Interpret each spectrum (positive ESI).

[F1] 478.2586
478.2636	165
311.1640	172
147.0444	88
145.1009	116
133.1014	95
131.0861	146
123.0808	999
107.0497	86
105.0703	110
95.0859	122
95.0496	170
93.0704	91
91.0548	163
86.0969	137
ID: Ranked ion formulas (unconfirmed): C29H36NO5+ (100% of fragment height). The first would be C29H35NO5 as [M+H]+. If C29H36NO5+: fragment formulas: 311.1640 C20H23O3+, 147.0444 C9H7O2+, 145.1009 C11H13+, 133.1014 C10H13+, 131.0861 C10H11+, 123.0808 C8H11O+, 107.0497 C7H7O+, 105.0703 C8H9+, 95.0859 C7H11+, 95.0496 C6H7O+, 93.0704 C7H9+, 91.0548 C7H7+, 86.0969 C5H12N+. tR 10.6 min.

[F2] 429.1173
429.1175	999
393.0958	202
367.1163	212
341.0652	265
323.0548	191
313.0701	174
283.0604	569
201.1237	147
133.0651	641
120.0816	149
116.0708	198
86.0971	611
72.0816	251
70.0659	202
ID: Precursor loses C6H10O4 to 283.0604. Low-mass fragments fit 120.0816 C8H10N+, 116.0708 C5H10NO2+, 86.0971 C5H12N+. Commonly read as 120.0816 (phenylalanine immonium), 86.0971 (leucine or isoleucine immonium), though other structures fit. Ranked ion formulas (unconfirmed): C14H25N2O11S+ (81% of fragment height). tR 10.5 min.

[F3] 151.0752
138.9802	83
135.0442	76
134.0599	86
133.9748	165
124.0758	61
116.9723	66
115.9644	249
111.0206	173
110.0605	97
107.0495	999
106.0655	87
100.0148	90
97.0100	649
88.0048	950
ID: C9H11O2+; most likely C9H10O2 as [M+H]+. No structure assigned. Some main peaks are unassigned, so the spectrum may be mixed. tR 10.4 min.

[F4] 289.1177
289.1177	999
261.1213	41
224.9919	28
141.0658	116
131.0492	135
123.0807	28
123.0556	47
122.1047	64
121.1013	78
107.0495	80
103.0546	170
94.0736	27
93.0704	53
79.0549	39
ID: Ranked ion formulas (unconfirmed): C15H17N2O4+ (71% of fragment height). The first would be C15H16N2O4 as [M+H]+. If C15H17N2O4+: fragment formulas: 141.0658 C6H9N2O2+, 131.0492 C9H7O+, 123.0807 C8H11O+, 123.0556 C6H7N2O+, 121.1013 C9H13+, 107.0495 C7H7O+, 103.0546 C8H7+, 93.0704 C7H9+, 79.0549 C6H7+. tR 10.4 min.

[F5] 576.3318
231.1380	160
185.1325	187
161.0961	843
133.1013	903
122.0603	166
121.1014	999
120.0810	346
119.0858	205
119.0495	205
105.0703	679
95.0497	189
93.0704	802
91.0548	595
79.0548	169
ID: Ranked ion formulas (unconfirmed): C35H46NO6+ (100% of fragment height). If C35H46NO6+: fragment formulas: 231.1380 C15H19O2+, 185.1325 C14H17+, 161.0961 C11H13O+, 133.1013 C10H13+, 122.0603 C7H8NO+, 121.1014 C9H13+, 120.0810 C8H10N+, 119.0858 C9H11+, 119.0495 C8H7O+, 105.0703 C8H9+, 95.0497 C6H7O+, 93.0704 C7H9+, 91.0548 C7H7+, 79.0548 C6H7+. tR 10.7 min.

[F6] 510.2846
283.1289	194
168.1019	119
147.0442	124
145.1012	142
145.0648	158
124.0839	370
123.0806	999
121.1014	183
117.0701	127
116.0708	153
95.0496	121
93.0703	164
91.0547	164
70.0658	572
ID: Low-mass fragments fit 145.1012 C11H13+, 123.0806 C8H11O+, 121.1014 C9H13+, 117.0701 C9H9+, 116.0708 C5H10NO2+, 95.0496 C6H7O+, 93.0703 C7H9+, 91.0547 C7H7+, 70.0658 C4H8N+. Commonly read as 91.0547 (benzyl or tropylium), 70.0658 (proline immonium), though other structures fit. tR 10.2 min.

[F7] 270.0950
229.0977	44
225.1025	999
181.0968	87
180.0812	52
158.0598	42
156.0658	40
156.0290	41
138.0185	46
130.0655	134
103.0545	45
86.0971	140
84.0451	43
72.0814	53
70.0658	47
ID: Low-mass fragments fit 130.0655 C9H8N+, 86.0971 C5H12N+, 72.0814 C4H10N+. tR 10.3 min.

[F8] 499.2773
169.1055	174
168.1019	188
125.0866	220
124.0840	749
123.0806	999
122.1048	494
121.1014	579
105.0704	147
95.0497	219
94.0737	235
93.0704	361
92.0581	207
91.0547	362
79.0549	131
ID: Low-mass fragments fit 123.0806 C8H11O+, 121.1014 C9H13+, 105.0704 C8H9+, 95.0497 C6H7O+, 93.0704 C7H9+, 91.0547 C7H7+, 79.0549 C6H7+. Commonly read as 91.0547 (benzyl or tropylium), though other structures fit. tR 10.2 min.

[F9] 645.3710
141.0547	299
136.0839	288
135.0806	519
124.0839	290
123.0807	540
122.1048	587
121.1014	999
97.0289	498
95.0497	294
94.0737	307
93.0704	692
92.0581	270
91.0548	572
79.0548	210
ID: Low-mass fragments fit 141.0547 C7H9O3+, 135.0806 C9H11O+, 123.0807 C8H11O+, 121.1014 C9H13+, 97.0289 C5H5O2+, 95.0497 C6H7O+, 93.0704 C7H9+, 91.0548 C7H7+, 79.0548 C6H7+. Commonly read as 91.0548 (benzyl or tropylium), though other structures fit. tR 10.1 min.

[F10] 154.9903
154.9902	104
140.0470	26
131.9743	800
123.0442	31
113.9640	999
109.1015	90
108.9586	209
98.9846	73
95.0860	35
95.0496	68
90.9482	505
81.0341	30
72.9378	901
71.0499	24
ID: Reads as inorganic or metal-containing ion. tR 10.6 min.

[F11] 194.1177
194.1176	999	C11H16NO2+ (precursor)
176.0705	18
148.0755	21
148.0225	17
144.0290	22
138.0547	30
135.0441	872	C8H7O2+ loss of C3H9N
129.9791	25
111.9687	38
107.0495	118	C7H7O+ loss of C4H9NO
ID: Tentatively (4-carboxyphenyl)methyl-trimethylazanium, C[N+](C)(C)Cc1ccc(C(=O)O)cc1 or a related isomer (C11H16NO2, [M]+). tR 10.6 min.
Ranked candidates for C11H16NO2 [M]+: (4-carboxyphenyl)methyl-trimethylazanium, C[N+](C)(C)Cc1ccc(C(=O)O)cc1, p=0.48; (3-carboxyphenyl)methyl-trimethylazanium, C[N+](C)(C)Cc1cccc(C(=O)O)c1, p=0.06; other, p=0.46

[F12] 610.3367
311.1649	130	C20H23O3+
229.1218	132	C15H17O2+
149.0963	137	C10H13O+
145.1012	130	C11H13+
135.0804	368	C9H11O+
123.0806	291	C8H11O+
121.1014	999	C9H13+
119.0859	137	C9H11+
119.0494	216	C8H7O+
105.0702	175	C8H9+
95.0497	183	C6H7O+
93.0704	711	C7H9+
91.0547	469	C7H7+
79.0548	163	C6H7+
ID: Tentative composition C35H48NO8+. tR 10.7 min.

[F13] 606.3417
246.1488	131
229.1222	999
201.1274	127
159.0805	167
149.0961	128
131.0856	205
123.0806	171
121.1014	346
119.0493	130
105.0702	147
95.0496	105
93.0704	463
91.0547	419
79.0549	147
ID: Low-mass fragments fit 149.0961 C10H13O+, 131.0856 C10H11+, 123.0806 C8H11O+, 121.1014 C9H13+, 105.0702 C8H9+, 95.0496 C6H7O+, 93.0704 C7H9+, 91.0547 C7H7+, 79.0549 C6H7+. Commonly read as 91.0547 (benzyl or tropylium), though other structures fit. Ranked ion formulas (unconfirmed): C36H48NO7+ (100% of fragment height). tR 10.2 min.

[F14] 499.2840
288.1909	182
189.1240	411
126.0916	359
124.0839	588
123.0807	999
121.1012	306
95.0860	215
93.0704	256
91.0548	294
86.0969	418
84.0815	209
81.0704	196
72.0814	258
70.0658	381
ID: Low-mass fragments fit 126.0916 C7H12NO+, 123.0807 C8H11O+, 121.1012 C9H13+, 95.0860 C7H11+, 93.0704 C7H9+, 91.0548 C7H7+, 86.0969 C5H12N+, 84.0815 C5H10N+, 81.0704 C6H9+, 72.0814 C4H10N+, 70.0658 C4H8N+. Commonly read as 91.0548 (benzyl or tropylium), 86.0969 (leucine or isoleucine immonium), 84.0815 (lysine or pipecolate immonium), though other structures fit. tR 10.3 min.

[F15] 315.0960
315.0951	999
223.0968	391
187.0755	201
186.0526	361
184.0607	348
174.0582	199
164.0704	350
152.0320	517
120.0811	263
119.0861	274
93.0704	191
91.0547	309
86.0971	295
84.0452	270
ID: Low-mass fragments fit 120.0811 C8H10N+, 119.0861 C9H11+, 93.0704 C7H9+, 91.0547 C7H7+, 86.0971 C5H12N+. Commonly read as 120.0811 (phenylalanine immonium), 91.0547 (benzyl or tropylium), 86.0971 (leucine or isoleucine immonium), though other structures fit. tR 10.6 min.

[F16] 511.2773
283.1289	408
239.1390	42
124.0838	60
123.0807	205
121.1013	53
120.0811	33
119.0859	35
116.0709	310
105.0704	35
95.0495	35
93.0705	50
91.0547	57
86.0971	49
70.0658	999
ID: Low-mass fragments fit 123.0807 C8H11O+, 121.1013 C9H13+, 116.0709 C5H10NO2+, 93.0705 C7H9+, 91.0547 C7H7+, 70.0658 C4H8N+. Commonly read as 70.0658 (proline immonium), though other structures fit. tR 10.3 min.

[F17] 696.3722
696.3721	999	C37H55NNaO10+ (precursor)
664.3456	362	C36H51NNaO9+ loss of CH4O
568.2881	264	C30H43NNaO8+ loss of C7H12O2
550.2775	212	C30H41NNaO7+ loss of C7H14O3
540.2560	37	C28H39NNaO8+ loss of C9H16O2
538.2767	19
512.2620	38	C27H39NNaO7+ loss of C10H16O3
506.2884	21	C29H41NNaO5+ loss of C8H14O5
426.1884	25	C22H29NNaO6+
400.2083	16
383.1825	45	C21H28NaO5+
316.1518	32	C16H23NNaO4+
298.1415	42	C16H21NNaO3+
261.1462	82	C14H22NaO3+
ID: Tentative composition C37H55NNaO10+. tR 10.6 min.

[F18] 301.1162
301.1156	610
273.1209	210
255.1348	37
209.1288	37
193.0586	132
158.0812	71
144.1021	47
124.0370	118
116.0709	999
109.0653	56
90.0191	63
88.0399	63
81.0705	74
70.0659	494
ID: Precursor loses CO to 273.1209. Low-mass fragments fit 158.0812 C7H12NO3+, 116.0709 C5H10NO2+, 109.0653 C7H9O+, 88.0399 C3H6NO2+, 81.0705 C6H9+. tR 10.7 min.

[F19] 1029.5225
423.3621	999	C30H47O+
405.3500	244
217.1956	153	C16H25+
201.1635	225	C15H21+
177.1635	153	C13H21+
147.1166	185	C11H15+
141.0181	274	C6H5O4+
135.1172	167	C10H15+
133.1014	142	C10H13+
109.1016	186	C8H13+
107.0860	199	C8H11+
95.0861	367	C7H11+
85.0290	500	C4H5O2+
71.0499	186	C4H7O+
ID: Likely Pisumsaponin I, CC1OC(OC2C(OC3C(OC4CCC5(C)C(CCC6(C)C5CC=C5C7CC(C)(C)CC(OC(=O)CC(=O)O)C7(C)CCC56C)C4(C)CO)OC(C(=O)O)C(O)C3O)OC(CO)C(O)C2O)C(O)C(O)C1O or a close isomer (C51H80O21, [M+H]+). tR 10.4 min.
Ranked candidates for C51H80O21 [M+H]+: Pisumsaponin I, CC1OC(OC2C(OC3C(OC4CCC5(C)C(CCC6(C)C5CC=C5C7CC(C)(C)CC(OC(=O)CC(=O)O)C7(C)CCC56C)C4(C)CO)OC(C(=O)O)C(O)C3O)OC(CO)C(O)C2O)C(O)C(O)C1O, p=0.08; 3-(4'O-Malonyl)Rha(1-2)Gal(1-2)GluA-Soyasaponenol B( NMR), CC1OC(OC2C(OC3C(OC4CCC5(C)C(CCC6(C)C5CC=C5C7CC(C)(C)CC(O)C7(C)CCC56C)C4(C)CO)OC(C(=O)O)C(O)C3O)OC(CO)C(O)C2O)C(O)C(O)C1OC(=O)CC(=O)O, p=0.06; other, p=0.86

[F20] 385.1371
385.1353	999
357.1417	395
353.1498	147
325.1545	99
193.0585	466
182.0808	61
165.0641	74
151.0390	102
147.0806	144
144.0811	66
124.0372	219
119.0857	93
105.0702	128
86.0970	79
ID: Low-mass fragments fit 144.0811 C10H10N+, 119.0857 C9H11+, 105.0702 C8H9+, 86.0970 C5H12N+. Commonly read as 86.0970 (leucine or isoleucine immonium), though other structures fit. Ranked ion formulas (unconfirmed): C18H22N2NaO6+ (75% of fragment height). tR 10.6 min.

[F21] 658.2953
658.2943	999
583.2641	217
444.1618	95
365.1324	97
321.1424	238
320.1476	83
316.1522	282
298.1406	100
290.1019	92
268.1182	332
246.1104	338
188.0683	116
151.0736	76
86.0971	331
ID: Precursor loses C2H5NO2 to 583.2641. Low-mass fragments fit 86.0971 C5H12N+. Commonly read as 86.0971 (leucine or isoleucine immonium), though other structures fit. tR 10.7 min.

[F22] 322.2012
322.2023	49	C18H28NO4+ (precursor)
191.1068	999	C12H15O2+ loss of C6H13NO2
163.1118	654	C11H15O+ loss of C7H13NO3
147.1172	59	C11H15+ loss of C7H13NO4
145.1013	435	C11H13+ loss of C7H15NO4
135.1170	75	C10H15+ loss of C8H13NO4
121.1014	95	C9H13+
119.0858	456	C9H11+
117.0701	133	C9H9+
107.0860	56	C8H11+
105.0702	55	C8H9+
93.0704	67	C7H9+
91.0548	125	C7H7+
86.0970	160	C5H12N+
ID: Likely CFA-L-isoleucine, CCC1C=C(C(=O)NC(C(=O)O)C(C)CC)C2CCC(=O)C2C1 or a close isomer (C18H27NO4, [M+H]+). tR 10.7 min.
Ranked candidates for C18H27NO4 [M+H]+: CFA-L-isoleucine, CCC1C=C(C(=O)NC(C(=O)O)C(C)CC)C2CCC(=O)C2C1, p=0.44; other, p=0.56

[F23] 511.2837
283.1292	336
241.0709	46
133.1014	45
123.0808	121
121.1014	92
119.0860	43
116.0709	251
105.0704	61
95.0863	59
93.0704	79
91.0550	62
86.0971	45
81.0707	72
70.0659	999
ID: Low-mass fragments fit 123.0808 C8H11O+, 121.1014 C9H13+, 116.0709 C5H10NO2+, 105.0704 C8H9+, 93.0704 C7H9+. tR 10.7 min.

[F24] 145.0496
145.0496	164	C6H9O4+ (precursor)
130.0779	31
127.0392	170	C6H7O3+ loss of H2O
121.9664	999
117.0702	87
105.0703	37
103.9560	56
99.0445	610	C5H7O2+ loss of CH2O2
97.0289	64	C5H5O2+ loss of CH4O2
91.0547	34
87.0083	32
85.0290	160	C4H5O2+ loss of C2H4O2
81.0341	92	C5H5O+ loss of CH2O2 + H2O
71.0498	145	C4H7O+ loss of C2H2O3
ID: The ion is C6H9O4+. tR 10.4 min.

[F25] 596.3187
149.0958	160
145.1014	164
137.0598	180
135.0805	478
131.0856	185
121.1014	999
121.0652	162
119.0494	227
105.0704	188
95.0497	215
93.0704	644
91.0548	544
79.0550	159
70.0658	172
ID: Low-mass fragments fit 145.1014 C11H13+, 135.0805 C9H11O+, 131.0856 C10H11+, 121.1014 C9H13+, 121.0652 C8H9O+, 105.0704 C8H9+, 95.0497 C6H7O+, 93.0704 C7H9+, 91.0548 C7H7+, 79.0550 C6H7+, 70.0658 C4H8N+. Commonly read as 91.0548 (benzyl or tropylium), 70.0658 (proline immonium), though other structures fit. Ranked ion formulas (unconfirmed): C32H47NNaO8+ (92% of fragment height); C29H46N3O10+ (96% of fragment height). tR 10.2 min.

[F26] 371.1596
345.1780	318
198.1489	153
193.0585	331
181.0496	999	C9H9O4+ loss of C11H14N2O
180.1021	55	C10H14NO2+ loss of C10H9NO3
148.0605	447	C5H10NO4+
130.0500	212	C5H8NO3+
124.0371	222
109.0654	81	C7H9O+
102.0555	177	C4H8NO2+
86.0971	435	C5H12N+
84.0450	247	C4H6NO+
81.0705	148	C6H9+
79.0549	57	C6H7+
ID: Tentative composition C20H23N2O5+. This ion alone may not settle the call. tR 10.7 min.

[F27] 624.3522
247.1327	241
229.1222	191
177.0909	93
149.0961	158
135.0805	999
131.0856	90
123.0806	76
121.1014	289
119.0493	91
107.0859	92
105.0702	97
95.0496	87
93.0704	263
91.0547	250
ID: Low-mass fragments fit 149.0961 C10H13O+, 135.0805 C9H11O+, 131.0856 C10H11+, 123.0806 C8H11O+, 121.1014 C9H13+, 107.0859 C8H11+, 105.0702 C8H9+, 95.0496 C6H7O+, 93.0704 C7H9+, 91.0547 C7H7+. Commonly read as 91.0547 (benzyl or tropylium), though other structures fit. Ranked ion formulas (unconfirmed): C36H50NO8+ (100% of fragment height). tR 10.2 min.

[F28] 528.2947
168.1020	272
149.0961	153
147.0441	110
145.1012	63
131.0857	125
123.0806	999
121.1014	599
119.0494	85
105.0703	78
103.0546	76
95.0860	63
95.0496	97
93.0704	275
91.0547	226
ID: Ranked ion formulas (unconfirmed): C30H42NO7+ (100% of fragment height). If C30H42NO7+: fragments: 168.1020 C9H14NO2+, 149.0961 C10H13O+, 147.0441 C9H7O2+, 145.1012 C11H13+, 131.0857 C10H11+, 123.0806 C8H11O+, 121.1014 C9H13+, 119.0494 C8H7O+, 105.0703 C8H9+, 103.0546 C8H7+, 95.0860 C7H11+, 95.0496 C6H7O+, 93.0704 C7H9+, 91.0547 C7H7+. tR 10.2 min.

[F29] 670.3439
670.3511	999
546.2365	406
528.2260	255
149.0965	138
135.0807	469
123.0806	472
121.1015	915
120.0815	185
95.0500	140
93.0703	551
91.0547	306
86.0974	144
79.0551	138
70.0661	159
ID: Low-mass fragments fit 149.0965 C10H13O+, 135.0807 C9H11O+, 123.0806 C8H11O+, 121.1015 C9H13+, 120.0815 C8H10N+, 93.0703 C7H9+, 91.0547 C7H7+. Commonly read as 120.0815 (phenylalanine immonium), 91.0547 (benzyl or tropylium), though other structures fit. tR 10.2 min.

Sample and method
Source: Streptomyces cattleya
Acquired on: Q Exactive
Sample: medium: R5A; genotype: wild type; extract: PBS
Data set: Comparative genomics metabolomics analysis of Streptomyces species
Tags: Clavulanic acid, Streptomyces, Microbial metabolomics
